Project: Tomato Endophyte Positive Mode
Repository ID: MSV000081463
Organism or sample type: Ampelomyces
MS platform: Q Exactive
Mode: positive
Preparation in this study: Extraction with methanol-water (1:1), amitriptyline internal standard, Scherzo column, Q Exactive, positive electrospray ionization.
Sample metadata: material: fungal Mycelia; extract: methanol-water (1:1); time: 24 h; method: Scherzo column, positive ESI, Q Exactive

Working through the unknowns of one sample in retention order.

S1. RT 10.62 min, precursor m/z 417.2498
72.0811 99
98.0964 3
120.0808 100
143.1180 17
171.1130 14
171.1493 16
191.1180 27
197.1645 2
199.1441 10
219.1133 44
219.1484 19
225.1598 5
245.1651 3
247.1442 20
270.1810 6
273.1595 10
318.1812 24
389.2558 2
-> Tentative formulas, best first: C22H33N4O4+ 0.26. Low-mass fragments fit 171.1493 C9H19N2O+, 171.1130 C8H15N2O2+, 143.1180 C7H15N2O+, 120.0808 C8H10N+, 72.0811 C4H10N+. Possible markers: 120.0808 (phenylalanine immonium).

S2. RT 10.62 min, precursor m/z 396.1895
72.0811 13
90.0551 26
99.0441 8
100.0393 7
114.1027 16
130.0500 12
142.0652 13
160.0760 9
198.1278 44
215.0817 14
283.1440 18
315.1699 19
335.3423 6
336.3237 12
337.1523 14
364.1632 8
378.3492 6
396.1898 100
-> Precursor loses CH4O to 364.1632. Low-mass fragments fit 142.0652 C10H8N+, 130.0500 C5H8NO3+, 114.1027 C5H12N3+, 100.0393 C4H6NO2+, 99.0441 C5H7O2+, 90.0551 C3H8NO2+, 72.0811 C4H10N+.

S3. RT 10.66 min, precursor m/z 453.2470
70.0654 1 C4H8N+
72.0811 1 C4H10N+
81.0703 2 C6H9+
83.0856 2 C6H11+
84.0810 2 C5H10N+
86.0966 4 C5H12N+
95.0856 2 C7H11+
109.1010 1 C8H13+
114.0916 1 C6H12NO+
114.1026 1 C5H12N3+
136.1122 3 C9H14N+
159.0279 11 C5H4N4NaO+
175.1233 1 C11H15N2+
273.1727 1
312.1963 2 C20H26NO2+
313.1983 1
327.2196 1
453.2474 100 C23H34N4NaO4+ precursor
-> Ion formula probably C23H34N4NaO4+. This ion alone may not settle the call. Confidence 0.78.

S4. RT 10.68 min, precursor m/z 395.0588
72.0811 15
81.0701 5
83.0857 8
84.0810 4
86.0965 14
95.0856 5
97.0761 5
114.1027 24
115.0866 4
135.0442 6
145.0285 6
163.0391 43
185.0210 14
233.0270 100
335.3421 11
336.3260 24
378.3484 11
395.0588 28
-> Tentative formulas, best first: C14H15N6O4S2+ 0.27. Low-mass fragments fit 114.1027 C5H12N3+, 86.0965 C5H12N+, 83.0857 C6H11+, 72.0811 C4H10N+.

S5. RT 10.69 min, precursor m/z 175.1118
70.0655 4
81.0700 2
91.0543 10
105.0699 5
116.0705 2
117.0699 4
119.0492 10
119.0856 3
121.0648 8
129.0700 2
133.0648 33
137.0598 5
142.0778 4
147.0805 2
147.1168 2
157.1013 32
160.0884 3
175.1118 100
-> Precursor loses H2O to 157.1013, C3H6 to 133.0648, C4H8 to 119.0492. Low-mass fragments fit 157.1013 C12H13+, 147.1168 C11H15+, 129.0700 C10H9+, 121.0648 C8H9O+, 119.0856 C9H11+, 117.0699 C9H9+, 105.0699 C8H9+, 91.0543 C7H7+, 81.0700 C6H9+. Possible markers: 91.0543 (benzyl or tropylium).

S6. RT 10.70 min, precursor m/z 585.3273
72.0811 100 C4H10N+
86.0966 7 C5H12N+
129.1022 12 C6H13N2O+
134.0447 7 C4H8NO4+
148.0758 55 C9H10NO+
157.0972 6 C7H13N2O2+
160.0758 8 C10H10NO+
171.1494 7 C9H19N2O+
228.1385 7 C15H18NO+
270.1847 9 C18H24NO+
284.1646 15 C18H22NO2+
288.1954 19 C18H26NO2+
302.1746 59 C18H24NO3+
314.1747 7 C19H24NO3+
341.1863 9 C20H25N2O3+
369.1807 16 C21H25N2O4+
387.1866 9 C16H27N4O7+
468.2475 21 C26H34N3O5+
-> Ion C31H45N4O7+, likely [M+H]+ of C31H44N4O7; structure open. Confidence 0.76.

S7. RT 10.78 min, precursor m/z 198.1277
91.0543 2 C7H7+
115.0542 2 C9H7+
118.0652 3 C8H8N+
128.0624 2
130.0652 2 C9H8N+
142.0652 37 C10H8N+
143.0731 2
143.0856 2 C11H11+
153.0700 2 C12H9+
154.0653 3 C11H8N+
155.0730 5 C11H9N+•
156.0809 5 C11H10N+
160.0758 38
168.0807 2 C12H10N+
170.0965 9 C12H12N+
180.0807 3
183.0681 2
198.1277 100 C14H16N+ precursor
-> Ion formula C14H16N+; adduct and structure open. Confidence 0.99.

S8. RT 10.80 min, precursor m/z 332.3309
91.0543 79 C7H7+
240.2688 29 C16H34N+
332.3312 100 C23H42N+ precursor
-> [M]+ of C23H42N; a weak lead is Benzyl-dimethyl-tetradecylammonium, CCCCCCCCCCCCCC[N+](C)(C)Cc1ccccc1 or something close to it. Class: Benzene and substituted derivatives. Confidence 0.65.
Structure candidates, most likely first: Benzyl-dimethyl-tetradecylammonium, CCCCCCCCCCCCCC[N+](C)(C)Cc1ccccc1 as [M]+ 65%; Piptamine(antibiotic), CCCCCCCCCCCCCCCN(C)Cc1ccccc1 as [M+H]+ 4%; N-benzylhexadecan-1-amine, CCCCCCCCCCCCCCCCNCc1ccccc1 as [M+H]+ 3%; none of these 28%

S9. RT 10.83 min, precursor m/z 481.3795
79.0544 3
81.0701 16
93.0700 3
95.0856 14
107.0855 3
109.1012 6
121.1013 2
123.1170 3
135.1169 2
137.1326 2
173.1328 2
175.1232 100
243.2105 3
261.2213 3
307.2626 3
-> Tentative formulas, best first: C31H49N2O2+ 0.57. Top candidate: [M+H]+ of C31H48N2O2. Under C31H49N2O2+: peaks explained: 175.1232 C11H15N2+, 109.1012 C8H13+, 95.0856 C7H11+, 81.0701 C6H9+.

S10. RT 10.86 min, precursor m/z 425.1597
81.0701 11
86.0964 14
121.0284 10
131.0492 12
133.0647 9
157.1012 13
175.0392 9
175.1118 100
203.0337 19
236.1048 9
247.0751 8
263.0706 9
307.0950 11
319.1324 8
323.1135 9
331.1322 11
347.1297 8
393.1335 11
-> Precursor loses CH4O to 393.1335. Low-mass fragments fit 157.1012 C12H13+, 86.0964 C5H12N+, 81.0701 C6H9+.

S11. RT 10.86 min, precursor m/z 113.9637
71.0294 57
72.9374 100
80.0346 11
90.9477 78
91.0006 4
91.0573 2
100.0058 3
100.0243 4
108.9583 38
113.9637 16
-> Probably not a sample metabolite as such: iron adduct ion, FeC2H4NO+. Confidence 0.97.

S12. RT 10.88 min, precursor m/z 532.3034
79.0545 7 C6H7+
81.0701 27 C6H9+
91.0543 8 C7H7+
93.0700 11 C7H9+
95.0856 22 C7H11+
109.1013 10 C8H13+
119.0855 6 C9H11+
121.1012 9 C9H13+
123.1168 7 C9H15+
131.0858 7 C10H11+
135.1169 9 C10H15+
142.0265 100 C2H9NO4P+
149.1326 6 C11H17+
355.2637 17 C24H35O2+
373.2741 8 C24H37O3+
453.2400 10 C24H38O6P+
471.2509 7 C24H40O7P+
532.3040 15 C26H47NO8P+ precursor
-> Ion C26H47NO8P+, likely [M+H]+ of C26H46NO8P; structure open. Confidence 0.82.
Structure candidates, most likely first: CC1CCCC=CCCCCCCCCC(O)CC2OC2C(OP(=O)(O)OCCN)CC=CC(=O)O1 as [M+H]+ (in silico) 10%; JBIR-19, CC1CCCC=CCCCCCCCCC(O)C(O)C2OC2C(OP(=O)(O)OCCN)CCCC(=O)O1 as [M+H-H2O]+ 4%; CC1CCCC=CCCCCCCCCCC(O)C2OC2C(OP(=O)(O)OCCN)CC=CC(=O)O1 as [M+H]+ (in silico) 3%; none of these 83%

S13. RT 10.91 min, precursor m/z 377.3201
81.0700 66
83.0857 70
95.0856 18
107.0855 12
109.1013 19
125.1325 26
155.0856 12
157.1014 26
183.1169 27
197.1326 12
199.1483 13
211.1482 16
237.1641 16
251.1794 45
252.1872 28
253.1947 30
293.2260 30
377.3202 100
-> Low-mass fragments fit 157.1014 C12H13+, 155.0856 C12H11+, 125.1325 C9H17+, 109.1013 C8H13+, 107.0855 C8H11+, 95.0856 C7H11+, 83.0857 C6H11+, 81.0700 C6H9+.

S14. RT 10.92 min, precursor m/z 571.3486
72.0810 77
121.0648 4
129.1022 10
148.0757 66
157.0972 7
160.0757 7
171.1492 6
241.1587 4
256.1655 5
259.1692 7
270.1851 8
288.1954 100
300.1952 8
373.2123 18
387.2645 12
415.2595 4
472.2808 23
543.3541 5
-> Tentative formulas, best first: C31H47N4O6+ 0.27. Low-mass fragments fit 171.1492 C9H19N2O+, 157.0972 C7H13N2O2+, 129.1022 C6H13N2O+, 72.0810 C4H10N+.

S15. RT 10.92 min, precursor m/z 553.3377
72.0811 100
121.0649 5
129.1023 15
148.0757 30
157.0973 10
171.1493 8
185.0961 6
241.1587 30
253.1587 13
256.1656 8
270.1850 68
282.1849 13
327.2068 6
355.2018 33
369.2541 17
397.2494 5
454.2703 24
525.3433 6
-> Low-mass fragments fit 171.1493 C9H19N2O+, 157.0973 C7H13N2O2+, 129.1023 C6H13N2O+, 121.0649 C8H9O+, 72.0811 C4H10N+.

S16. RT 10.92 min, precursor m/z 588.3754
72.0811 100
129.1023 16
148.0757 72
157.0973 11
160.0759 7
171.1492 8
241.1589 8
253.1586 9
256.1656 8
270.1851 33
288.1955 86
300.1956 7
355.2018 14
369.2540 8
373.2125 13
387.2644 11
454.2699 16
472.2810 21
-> Tentative formulas, best first: C31H50N5O6+ 0.49. Low-mass fragments fit 171.1492 C9H19N2O+, 157.0973 C7H13N2O2+, 129.1023 C6H13N2O+, 72.0811 C4H10N+.

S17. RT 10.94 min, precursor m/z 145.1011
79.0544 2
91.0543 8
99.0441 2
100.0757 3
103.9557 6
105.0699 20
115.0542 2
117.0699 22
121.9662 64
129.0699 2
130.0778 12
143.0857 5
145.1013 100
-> Ion formula C11H13+; adduct and structure open.

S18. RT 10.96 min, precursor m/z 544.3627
74.0239 36 C2H4NO2+
81.0701 17 C6H9+
83.0857 35 C6H11+
88.0394 54 C3H6NO2+
95.0856 16 C7H11+
105.0699 12 C8H9+
107.0856 12 C8H11+
116.0343 29 C4H6NO3+
134.0448 100 C4H8NO4+
145.1012 16 C11H13+
155.0856 13 C12H11+
157.1014 19 C12H13+
175.1119 22 C12H15O+
227.1435 12 C16H19O+
251.1794 19 C19H23+
269.1900 23 C19H25O+
375.3049 32 C28H39+
393.3155 42 C28H41O+
-> Ion formula probably C32H50NO6+. Confidence 0.53.

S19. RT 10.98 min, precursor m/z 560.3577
74.0239 24 C2H4NO2+
81.0701 7 C6H9+
83.0857 14 C6H11+
88.0394 38 C3H6NO2+
93.0699 7 C7H9+
95.0855 8 C7H11+
105.0699 7 C8H9+
107.0855 9 C8H11+
116.0342 20 C4H6NO3+
134.0448 91 C4H8NO4+
143.0855 8 C11H11+
145.1012 14 C11H13+
173.0962 12 C12H13O+
267.1741 10 C19H23O+
363.2682 37 C26H35O+
363.3067 7
391.2999 100 C28H39O+
409.3106 12 C28H41O2+
-> Ion C32H50NO7+, likely [M+H]+ of C32H49NO7; structure open. Confidence 0.79.

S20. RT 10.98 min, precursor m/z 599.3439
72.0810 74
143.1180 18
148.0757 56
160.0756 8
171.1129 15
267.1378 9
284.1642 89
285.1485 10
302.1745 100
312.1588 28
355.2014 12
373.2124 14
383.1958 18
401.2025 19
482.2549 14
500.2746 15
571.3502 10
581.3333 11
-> Tentative formulas, best first: C32H47N4O7+ 0.29. Precursor loses H2O to 581.3333. Low-mass fragments fit 171.1129 C8H15N2O2+, 143.1180 C7H15N2O+, 72.0810 C4H10N+.

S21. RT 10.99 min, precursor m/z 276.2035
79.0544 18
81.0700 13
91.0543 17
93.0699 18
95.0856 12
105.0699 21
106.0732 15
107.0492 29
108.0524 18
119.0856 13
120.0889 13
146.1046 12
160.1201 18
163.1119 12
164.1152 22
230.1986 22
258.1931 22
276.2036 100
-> Ion formula C18H27O2+; adduct and structure open. The selected precursor is its M+1 isotope peak.

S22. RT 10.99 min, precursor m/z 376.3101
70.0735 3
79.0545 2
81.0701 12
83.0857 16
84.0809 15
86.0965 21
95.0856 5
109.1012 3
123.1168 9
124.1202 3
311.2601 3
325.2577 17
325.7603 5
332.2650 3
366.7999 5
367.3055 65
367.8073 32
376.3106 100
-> Low-mass fragments fit 123.1168 C9H15+, 95.0856 C7H11+, 86.0965 C5H12N+, 84.0809 C5H10N+, 83.0857 C6H11+, 81.0701 C6H9+. Possible markers: 86.0965 (leucine or isoleucine immonium), 84.0809 (lysine or pipecolate immonium).

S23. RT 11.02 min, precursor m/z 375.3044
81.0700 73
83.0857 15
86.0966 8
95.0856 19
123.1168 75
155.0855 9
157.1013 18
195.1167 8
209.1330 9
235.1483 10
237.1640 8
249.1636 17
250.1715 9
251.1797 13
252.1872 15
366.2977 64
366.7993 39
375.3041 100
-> Low-mass fragments fit 157.1013 C12H13+, 155.0855 C12H11+, 123.1168 C9H15+, 95.0856 C7H11+, 86.0966 C5H12N+, 83.0857 C6H11+, 81.0700 C6H9+.

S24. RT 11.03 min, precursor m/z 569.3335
72.0811 100 C4H10N+
129.1022 14 C6H13N2O+
148.0758 85 C9H10NO+
157.0973 7 C7H13N2O2+
160.0757 8 C10H10NO+
228.1384 8 C15H18NO+
268.1693 17 C18H22NO+
286.1800 90 C18H24NO2+
325.1911 33 C20H25N2O2+
353.1865 26 C21H25N2O3+
367.2389 7 C23H31N2O2+
385.2492 12 C23H33N2O3+
395.2335 10 C24H31N2O3+
424.2607 9 C25H34N3O3+
452.2547 46 C26H34N3O4+
470.2649 16 C26H36N3O5+
523.3281 16 C30H43N4O4+
551.3228 21 C31H43N4O5+
-> Ion C31H45N4O6+, likely [M+H]+ of C31H44N4O6; structure open. Confidence 0.79.

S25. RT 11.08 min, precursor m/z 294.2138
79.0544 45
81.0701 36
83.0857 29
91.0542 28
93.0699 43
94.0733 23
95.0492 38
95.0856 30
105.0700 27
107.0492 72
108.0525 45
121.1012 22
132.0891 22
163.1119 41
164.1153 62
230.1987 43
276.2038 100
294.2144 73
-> Ion formula probably C18H29O3+. The selected precursor is its M+1 isotope peak.
